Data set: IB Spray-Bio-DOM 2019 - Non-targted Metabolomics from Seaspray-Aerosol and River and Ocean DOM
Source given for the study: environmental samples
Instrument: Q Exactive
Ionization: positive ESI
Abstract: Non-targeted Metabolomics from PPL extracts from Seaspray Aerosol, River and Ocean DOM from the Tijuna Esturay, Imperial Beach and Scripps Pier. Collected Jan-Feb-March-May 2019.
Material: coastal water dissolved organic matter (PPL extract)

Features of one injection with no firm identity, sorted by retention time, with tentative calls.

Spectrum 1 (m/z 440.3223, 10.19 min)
440.3234/0.05 "C21H46NO8+ precursor"
311.1702/0.05 "C13H27O8+"
245.2113/0.02
201.1850/0.06 "C12H25O2+"
177.1123/0.04 "C8H17O4+"
161.0810/0.10 "C7H13O4+"
157.1588/0.02
147.1017/0.02
133.0860/0.11
117.0911/0.02
117.0547/1.00 "C5H9O3+"
103.0754/0.03
89.0598/0.31 "C4H9O2+"
85.1013/0.03
Assignment: Tentatively CCCCCCCCOCCOCCOCCOCCOCCOCC(=O)OC or a related isomer (C21H42O8, [M+NH4]+). Likely class: Carboxylic acids and derivatives. (p = 0.51).
Ranked candidates for C21H42O8 [M+NH4]+: CCCCCCCCOCCOCCOCCOCCOCCOCC(=O)OC, p=0.34 | something else, p=0.66

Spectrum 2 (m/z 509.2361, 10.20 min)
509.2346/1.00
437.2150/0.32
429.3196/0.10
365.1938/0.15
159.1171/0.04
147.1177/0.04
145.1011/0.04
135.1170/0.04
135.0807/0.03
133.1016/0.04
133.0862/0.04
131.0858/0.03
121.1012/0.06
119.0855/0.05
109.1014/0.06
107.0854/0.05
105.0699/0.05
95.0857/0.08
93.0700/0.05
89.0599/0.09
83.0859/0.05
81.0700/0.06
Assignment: Low-mass fragments fit 159.1171 C12H15+, 145.1011 C11H13+, 135.1170 C10H15+, 135.0807 C9H11O+, 131.0858 C10H11+, 121.1012 C9H13+, 119.0855 C9H11+, 109.1014 C8H13+, 107.0854 C8H11+, 105.0699 C8H9+, 95.0857 C7H11+, 93.0700 C7H9+, 89.0599 C4H9O2+, 83.0859 C6H11+, 81.0700 C6H9+. Possible markers: 89.0599 (polyethylene glycol unit).

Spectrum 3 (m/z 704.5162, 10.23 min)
704.5204/0.02 "C34H74NO13+ precursor"
687.4913/0.02
273.2433/0.02
221.1389/0.03
177.1123/0.17 "C8H17O4+"
141.1639/0.04
133.0860/0.57
131.0704/0.04 "C6H11O3+"
130.0864/0.02
117.0911/0.07 "C6H13O2+"
107.0704/0.03
99.1169/0.03
89.0598/1.00 "C4H9O2+"
87.0442/0.12 "C4H7O2+"
85.1014/0.20 "C6H13+"
83.0857/0.03
Assignment: Tentatively CCCCCCCCCCOCCOCCOCCOCCOCCOCCOCCOCCOCCOCCOCCOCCO or a related isomer (C34H70O13, [M+NH4]+). Likely class: Organooxygen compounds. (p = 0.54).
Ranked candidates for C34H70O13 [M+NH4]+: CCCCCCCCCCOCCOCCOCCOCCOCCOCCOCCOCCOCCOCCOCCOCCO, p=0.54 | something else, p=0.46

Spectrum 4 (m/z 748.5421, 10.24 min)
273.2430/0.03
229.2148/0.03
228.2692/0.04
221.1387/0.03
185.1903/0.02
177.1124/0.15 "C8H17O4+"
175.0964/0.02
141.1639/0.04 "C10H21+"
133.0860/0.57
131.0704/0.05 "C6H11O3+"
130.0863/0.03
117.0910/0.09 "C6H13O2+"
107.0702/0.02
99.1170/0.02
89.0599/1.00 "C4H9O2+"
87.0442/0.15 "C4H7O2+"
85.1014/0.23 "C6H13+"
83.0859/0.03
Assignment: Tentatively CCCCCCCCCCOCCOCCOCCOCCOCCOCCOCCOCCOCCOCCOCCOCCOCCO or a related isomer (C36H74O14, [M+NH4]+). Likely class: Organooxygen compounds. (p = 0.58).
Ranked candidates for C36H74O14 [M+NH4]+: CCCCCCCCCCOCCOCCOCCOCCOCCOCCOCCOCCOCCOCCOCCOCCOCCO, p=0.58 | something else, p=0.42

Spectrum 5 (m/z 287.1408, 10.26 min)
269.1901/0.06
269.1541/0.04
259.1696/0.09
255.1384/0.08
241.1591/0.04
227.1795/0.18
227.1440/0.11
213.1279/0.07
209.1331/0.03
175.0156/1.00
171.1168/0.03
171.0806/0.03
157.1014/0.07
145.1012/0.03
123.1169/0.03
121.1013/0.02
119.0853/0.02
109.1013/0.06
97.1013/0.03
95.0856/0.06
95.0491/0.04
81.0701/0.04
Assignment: Formula candidates: C14H24O4P+, score 0.13. Low-mass fragments fit 157.1014 C12H13+, 109.1013 C8H13+, 95.0856 C7H11+.

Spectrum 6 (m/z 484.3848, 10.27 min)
467.3591/0.12 "C24H51O8+"
327.2015/0.07 "C14H31O8+"
297.1907/0.14 "C13H29O7+"
239.1492/0.32 "C10H23O6+"
229.2162/0.10 "C14H29O2+"
221.1376/0.06 "C10H21O5+"
177.1125/0.18 "C8H17O4+"
171.1743/0.12 "C11H23O+"
133.0860/0.98
117.0911/0.23 "C6H13O2+"
117.0548/0.06 "C5H9O3+"
113.1325/0.19 "C8H17+"
111.1170/0.07 "C8H15+"
109.1015/0.06 "C8H13+"
101.0963/0.06 "C6H13O+"
97.1013/0.14 "C7H13+"
95.0856/0.06 "C7H11+"
89.0598/1.00 "C4H9O2+"
87.0442/0.09 "C4H7O2+"
85.1014/0.09 "C6H13+"
83.0857/0.07 "C6H11+"
81.0701/0.07 "C6H9+"
Assignment: Tentatively CCCCCCCCCCOCCOCCOCCOCCOCCOCCOCCO or a related isomer (C24H50O8, [M+NH4]+). Likely class: Organooxygen compounds. (p = 0.52).
Ranked candidates for C24H50O8 [M+NH4]+: CCCCCCCCCCOCCOCCOCCOCCOCCOCCOCCO, p=0.16 | CCCCCCCCOCC(C)OCC(C)OCCOCCOCCOCCOCCO (in silico), p=0.06 | something else, p=0.78

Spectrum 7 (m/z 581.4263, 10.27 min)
447.3469/0.04 "C28H47O4+"
215.1641/0.05 "C12H23O3+"
175.1333/0.08 "C9H19O3+"
157.1225/1.00 "C9H17O2+"
135.1168/0.07 "C10H15+"
135.0805/0.05 "C9H11O+"
133.0859/0.05
121.1013/0.04
119.0857/0.05 "C9H11+"
117.0911/0.26 "C6H13O2+"
115.0755/0.51 "C6H11O2+"
109.1014/0.04
107.0856/0.05 "C8H11+"
101.0962/0.15 "C6H13O+"
99.0805/0.51 "C6H11O+"
97.0650/0.13 "C6H9O+"
95.0857/0.07 "C7H11+"
93.0700/0.05 "C7H9+"
89.0599/0.04
87.0443/0.05 "C4H7O2+"
81.0701/0.24 "C6H9+"
79.0545/0.05 "C6H7+"
Assignment: C30H61O10+; most likely C30H60O10 as [M+H]+. No structure assigned. (p = 0.79).
Ranked candidates for C30H60O10 [M+H]+: C=CCOCC(C)OCC(C)OCC(C)OCC(C)OCC(C)OCC(C)OCC(C)OCC(C)OCC(C)O (in silico), p=0.06 | 1,5,9,13,17,21,25,29,33,37-decaoxacyclotetracontane, C1COCCCOCCCOCCCOCCCOCCCOCCCOCCCOCCCOCCCOC1, p=0.05 | something else, p=0.89

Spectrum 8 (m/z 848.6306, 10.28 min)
291.2171/0.02
233.1750/0.12 "C12H25O4+"
175.1331/0.38 "C9H19O3+"
157.1226/0.03
145.0861/0.05 "C7H13O3+"
117.0911/1.00 "C6H13O2+"
117.0548/0.04
115.0755/0.19 "C6H11O2+"
101.0962/0.06 "C6H13O+"
99.0805/0.08 "C6H11O+"
97.0649/0.03
87.0443/0.05 "C4H7O2+"
Assignment: Likely CC(O)COC(C)COC(C)COC(C)COC(C)COC(C)COC(C)COC(C)COC(C)COC(C)COC(C)COC(C)COC(C)COC(C)CO (C42H86O15, [M+NH4]+). (p = 0.78).
Ranked candidates for C42H86O15 [M+NH4]+: CC(O)COC(C)COC(C)COC(C)COC(C)COC(C)COC(C)COC(C)COC(C)COC(C)COC(C)COC(C)COC(C)COC(C)CO, p=0.78 | something else, p=0.22
